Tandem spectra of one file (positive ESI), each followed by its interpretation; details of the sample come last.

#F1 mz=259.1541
peak_list = {167.1065: (100, "C10H15O2+ (C3H8O3 lost)"), 195.1014: (26, "C11H15O3+ (C2H8O2 lost)"), 149.0960: (24, "C10H13O+"), 139.1116: (23, "C9H15O+"), 121.1010: (21, "C9H13+"), 213.1120: (16, "C11H17O4+ (C2H6O lost)"), 107.0854: (14, "C8H11+"), 131.0854: (11, "C10H11+"), 111.0439: (9, "C6H7O2+"), 177.0908: (7, "C11H13O2+ (C2H10O3 lost)"), 93.0697: (7, "C7H9+"), 97.0646: (6, "C6H9O+"), 55.0178: (6, "C3H3O+"), 95.0853: (5, "C7H11+"), 181.1221: (4, "C11H17O2+ (C2H6O3 lost)"), 105.0697: 4, 83.0489: 4, 79.0540: 3, 171.1166: 3, 133.1010: 3}
-> Tentatively dimethyl 4-oxoundecanedioate, COC(=O)CCCCCCC(=O)CCC(=O)OC or a related isomer (C13H22O5, [M+H]+). tR 8.0 min.
Ranked candidates for C13H22O5 [M+H]+: dimethyl 4-oxoundecanedioate, COC(=O)CCCCCCC(=O)CCC(=O)OC, p=14%; none of these, p=86%

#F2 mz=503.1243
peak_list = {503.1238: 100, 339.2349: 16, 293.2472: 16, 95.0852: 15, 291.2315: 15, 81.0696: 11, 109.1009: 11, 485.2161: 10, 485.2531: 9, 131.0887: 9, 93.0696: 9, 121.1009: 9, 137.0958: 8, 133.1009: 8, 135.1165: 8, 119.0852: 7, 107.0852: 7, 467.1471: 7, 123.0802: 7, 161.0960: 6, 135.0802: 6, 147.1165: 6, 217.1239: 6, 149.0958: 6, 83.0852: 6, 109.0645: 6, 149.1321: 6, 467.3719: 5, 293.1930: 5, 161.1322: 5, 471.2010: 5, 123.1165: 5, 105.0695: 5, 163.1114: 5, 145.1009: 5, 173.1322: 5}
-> Neutral losses: HCl to 467.1471. Low-mass fragments fit 173.1322 C13H17+, 163.1114 C11H15O+, 161.1322 C12H17+, 149.1321 C11H17+, 149.0958 C10H13O+, 147.1165 C11H15+, 145.1009 C11H13+, 137.0958 C9H13O+, 135.1165 C10H15+, 135.0802 C9H11O+, 133.1009 C10H13+, 123.1165 C9H15+, 123.0802 C8H11O+, 121.1009 C9H13+, 119.0852 C9H11+, 109.1009 C8H13+, 109.0645 C7H9O+, 107.0852 C8H11+, 105.0695 C8H9+, 95.0852 C7H11+, 93.0696 C7H9+, 83.0852 C6H11+, 81.0696 C6H9+. tR 8.1 min.

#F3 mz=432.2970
peak_list = {136.0614: (100, "C5H6N5+"), 432.2967: (65, "C23H38N5O3+ precursor"), 126.0216: 7, 415.2108: 6, 95.0851: (5, "C7H11+"), 415.1750: 5, 119.0851: (4, "C9H11+"), 118.0495: (4, "C4H8NO3+"), 397.2009: 4, 109.1008: 4, 121.1008: 4, 304.1571: 4, 107.0852: 4, 288.2891: 3, 123.0801: 3, 414.1951: 3, 81.0695: 3, 414.2852: 3}
-> Ion C23H38N5O3+, likely [M+H]+ of C23H37N5O3; structure open. tR 8.1 min.
Ranked candidates for C23H37N5O3 [M+H]+: O=C(O)CCCCCCCCCCCCCCCCC(=O)Nc1ncnc2nc[nH]c12 (in silico), p=7%; 10-(6-aminopurin-9-yl)-8-oxooctadecanoic acid, CCCCCCCCC(CC(=O)CCCCCCC(=O)O)n1cnc2c(N)ncnc21, p=5%; 9-(6-aminopurin-9-yl)-8-oxooctadecanoic acid, CCCCCCCCCC(C(=O)CCCCCCC(=O)O)n1cnc2c(N)ncnc21, p=3%; none of these, p=85%

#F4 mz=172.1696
peak_list = {172.1697: (100, "C10H22NO+ precursor"), 116.1070: (40, "C6H14NO+ from *N(CCCC)C(C)=O"), 60.0443: (28, "C2H6NO+"), 130.1590: (27, "C8H20N+ (C2H2O lost)"), 57.0698: (16, "C4H9+ from *CCCC"), 74.0962: (5, "C4H12N+ (C6H10O lost)")}
-> [M+H]+ of C10H21NO, probably N,N-Dibutylacetamide, CCCCN(CCCC)C(C)=O. tR 8.1 min.
Ranked candidates for C10H21NO [M+H]+: N,N-Dibutylacetamide, CCCCN(CCCC)C(C)=O, p=71%; none of these, p=29%

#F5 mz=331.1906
peak_list = {301.1182: 100, 259.1078: 69, 273.1488: (27, "C17H21O3+ (C3H6O lost)"), 315.1589: (21, "C19H23O4+ (CH4 lost)"), 301.1435: (18, "C18H21O4+ (C2H6 lost)"), 287.1640: (18, "C18H23O3+ (C2H4O lost)"), 255.1378: (17, "C17H19O2+ (C3H8O2 lost)"), 273.1237: 16, 213.1273: (14, "C15H17O+"), 157.1012: (13, "C12H13+"), 315.1953: 12, 107.0853: (12, "C8H11+"), 199.1116: (12, "C14H15O+"), 119.0853: (11, "C9H11+"), 185.1323: (11, "C14H17+"), 241.1221: (11, "C16H17O2+ (C4H10O2 lost)"), 227.1064: (11, "C15H15O2+"), 145.1010: (11, "C11H13+"), 227.1428: (11, "C16H19O+"), 171.1168: (11, "C13H15+"), 95.0853: (11, "C7H11+"), 269.1535: (11, "C18H21O2+ (C2H6O2 lost)"), 259.1328: (10, "C16H19O3+ (C4H8O lost)"), 133.1011: (10, "C10H13+"), 135.0803: (10, "C9H11O+"), 185.0960: (10, "C13H13O+"), 109.0646: (9, "C7H9O+"), 173.0959: (9, "C12H13O+"), 187.1116: (9, "C13H15O+"), 121.1010: (9, "C9H13+"), 131.0854: (9, "C10H11+"), 213.0909: (9, "C14H13O2+"), 123.0802: (9, "C8H11O+"), 231.1378: (9, "C15H19O2+"), 93.0697: (9, "C7H9+"), 245.1535: (8, "C16H21O2+ (C4H6O2 lost)")}
-> Ion formula probably C20H27O4+. tR 8.1 min.

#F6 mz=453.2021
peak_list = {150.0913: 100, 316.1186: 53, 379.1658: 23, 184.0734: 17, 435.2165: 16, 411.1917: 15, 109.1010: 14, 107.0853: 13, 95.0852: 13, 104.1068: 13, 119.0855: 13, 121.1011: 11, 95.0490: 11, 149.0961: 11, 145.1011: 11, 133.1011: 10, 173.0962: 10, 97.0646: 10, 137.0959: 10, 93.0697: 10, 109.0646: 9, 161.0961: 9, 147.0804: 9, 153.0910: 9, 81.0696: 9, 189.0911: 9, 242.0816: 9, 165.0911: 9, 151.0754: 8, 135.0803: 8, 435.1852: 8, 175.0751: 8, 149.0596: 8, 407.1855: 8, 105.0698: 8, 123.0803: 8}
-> Neutral losses: C2H2O to 411.1917. Low-mass fragments fit 165.0911 C10H13O2+, 153.0910 C9H13O2+, 151.0754 C9H11O2+, 150.0913 C9H12NO+, 149.0961 C10H13O+, 145.1011 C11H13+, 137.0959 C9H13O+, 135.0803 C9H11O+, 133.1011 C10H13+, 123.0803 C8H11O+, 121.1011 C9H13+, 119.0855 C9H11+, 109.1010 C8H13+, 109.0646 C7H9O+, 107.0853 C8H11+, 105.0698 C8H9+, 104.1068 C5H14NO+, 97.0646 C6H9O+, 95.0852 C7H11+, 95.0490 C6H7O+, 93.0697 C7H9+, 81.0696 C6H9+. tR 8.1 min.

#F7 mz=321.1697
peak_list = {321.1683: (100, "C18H25O5+ precursor"), 289.1796: 62, 271.1692: 41, 261.1484: (31, "C16H21O3+ (C2H4O2 lost)"), 289.1431: (29, "C17H21O4+ (CH4O lost)"), 303.1588: (27, "C18H23O4+ (H2O lost)"), 199.1114: (26, "C14H15O+"), 119.0852: (24, "C9H11+"), 173.0957: (22, "C12H13O+"), 187.1115: (22, "C13H15O+"), 243.1377: (22, "C16H19O2+ (C2H6O3 lost)"), 215.1427: (21, "C15H19O+"), 275.1638: (20, "C17H23O3+ (CH2O2 lost)"), 177.0907: (20, "C11H13O2+"), 133.1009: (19, "C10H13+"), 145.1008: (19, "C11H13+"), 123.0802: (19, "C8H11O+"), 109.0645: (19, "C7H9O+"), 247.1328: (19, "C15H19O3+ (C3H6O2 lost)"), 81.0695: (19, "C6H9+"), 229.1220: (19, "C15H17O2+ (C3H8O3 lost)"), 135.0801: (18, "C9H11O+"), 95.0852: (18, "C7H11+"), 161.0959: (18, "C11H13O+"), 107.0852: (18, "C8H11+"), 303.1953: 17, 201.1271: (17, "C14H17O+"), 95.0488: (17, "C6H7O+"), 159.1166: (16, "C12H15+"), 105.0696: (16, "C8H9+"), 159.0803: (16, "C11H11O+"), 215.1065: (16, "C14H15O2+"), 149.0958: (16, "C10H13O+"), 93.0696: (16, "C7H9+"), 109.1009: (15, "C8H13+"), 121.0645: (15, "C8H9O+")}
-> Composition C18H25O5+; not identified further. tR 8.1 min.

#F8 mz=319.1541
peak_list = {319.1527: (100, "C18H23O5+ precursor"), 301.1790: 68, 259.1321: (42, "C16H19O3+ (C2H4O2 lost)"), 145.1006: (40, "C11H13+"), 163.1112: (36, "C11H15O+"), 301.1425: (33, "C18H21O4+ (H2O lost)"), 273.1477: (30, "C17H21O3+ (CH2O2 lost)"), 95.0851: (27, "C7H11+"), 213.1266: (25, "C15H17O+"), 283.1685: 25, 121.1007: (24, "C9H13+"), 107.0851: (23, "C8H11+"), 199.1111: (22, "C14H15O+"), 119.0851: (22, "C9H11+"), 93.0695: (22, "C7H9+"), 157.1007: (22, "C12H13+"), 241.1215: (22, "C16H17O2+ (C2H6O3 lost)"), 121.0644: (21, "C8H9O+"), 273.1841: 21, 175.1112: (20, "C12H15O+"), 259.1685: 20, 185.1318: (20, "C14H17+"), 227.1058: (19, "C15H15O2+ (C3H8O3 lost)"), 217.1216: (19, "C14H17O2+"), 231.1372: (19, "C15H19O2+ (C3H4O3 lost)"), 171.1162: (19, "C13H15+"), 159.1163: (19, "C12H15+"), 135.0800: (19, "C9H11O+"), 173.0956: (19, "C12H13O+"), 185.0954: (19, "C13H13O+"), 245.1164: (19, "C15H17O3+ (C3H6O2 lost)"), 81.0695: (18, "C6H9+"), 245.1529: (18, "C16H21O2+ (C2H2O3 lost)"), 161.0956: (18, "C11H13O+"), 143.0850: (17, "C11H11+"), 163.0749: (17, "C10H11O2+")}
-> Composition C18H23O5+; not identified further. tR 8.2 min.

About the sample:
Acquired on: Orbitrap Fusion Lumos
Preparation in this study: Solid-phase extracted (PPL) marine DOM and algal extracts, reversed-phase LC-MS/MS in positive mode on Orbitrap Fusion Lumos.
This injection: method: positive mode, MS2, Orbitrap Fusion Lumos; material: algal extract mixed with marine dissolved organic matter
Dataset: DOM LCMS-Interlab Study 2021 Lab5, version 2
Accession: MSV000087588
